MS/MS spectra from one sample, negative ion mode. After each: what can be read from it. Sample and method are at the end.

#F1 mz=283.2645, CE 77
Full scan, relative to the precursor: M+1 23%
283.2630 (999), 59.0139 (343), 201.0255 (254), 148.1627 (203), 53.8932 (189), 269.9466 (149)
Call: Likely formula C18H36O2 ([M-H]-, ion C18H35O2-). RT = 10.3 min

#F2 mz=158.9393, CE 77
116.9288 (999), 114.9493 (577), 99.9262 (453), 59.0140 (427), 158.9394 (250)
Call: Reads as inorganic or metal-containing ion. Confidence 0.80. RT = 10.3 min

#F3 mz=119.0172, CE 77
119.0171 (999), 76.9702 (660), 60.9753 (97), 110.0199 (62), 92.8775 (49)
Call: Best ion formula, uncertain: C4H7O2S-. Confidence 0.81. RT = 10.3 min.
Peak formulas, by exact mass: 60.9753 = CHOS- (loss of C3H6O); 76.9702 = CHO2S- (loss of C3H6); 119.0171 = precursor

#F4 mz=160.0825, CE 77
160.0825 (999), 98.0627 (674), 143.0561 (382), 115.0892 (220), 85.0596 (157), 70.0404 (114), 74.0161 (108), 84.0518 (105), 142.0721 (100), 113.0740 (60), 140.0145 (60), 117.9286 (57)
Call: Precursor loses NH3 to 143.0561, H2O to 142.0721. No confident formula. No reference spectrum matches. RT = 10.3 min

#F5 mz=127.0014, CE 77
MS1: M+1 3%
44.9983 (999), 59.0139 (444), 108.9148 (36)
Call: Probably not a sample metabolite as such: salt cluster ion, C3H4O4Na-. A better scan would help confirm this. Confidence 0.95. RT = 10.3 min

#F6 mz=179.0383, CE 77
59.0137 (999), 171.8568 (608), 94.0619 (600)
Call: Likely formula C6H12O4S ([M-H]-, ion C6H11O4S-). The spectrum may be mixed. RT = 10.3 min

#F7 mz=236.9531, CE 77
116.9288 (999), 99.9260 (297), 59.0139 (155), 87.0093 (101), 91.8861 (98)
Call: Reads as inorganic or metal-containing ion. A better scan would help confirm this. Confidence 0.78. RT = 10.3 min

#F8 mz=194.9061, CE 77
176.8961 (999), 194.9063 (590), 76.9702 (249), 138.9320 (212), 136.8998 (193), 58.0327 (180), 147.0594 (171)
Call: Reads as inorganic or metal-containing ion. Confidence 0.65. RT = 10.3 min

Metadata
Source: Escherichia coli
Mass spectrometer: Thermo Orbitrap Exploris 240
Sample metadata: time: 2 h; treatment: untreated growth control; material: bacterial cell pellet; strain: clinical isolate
Project: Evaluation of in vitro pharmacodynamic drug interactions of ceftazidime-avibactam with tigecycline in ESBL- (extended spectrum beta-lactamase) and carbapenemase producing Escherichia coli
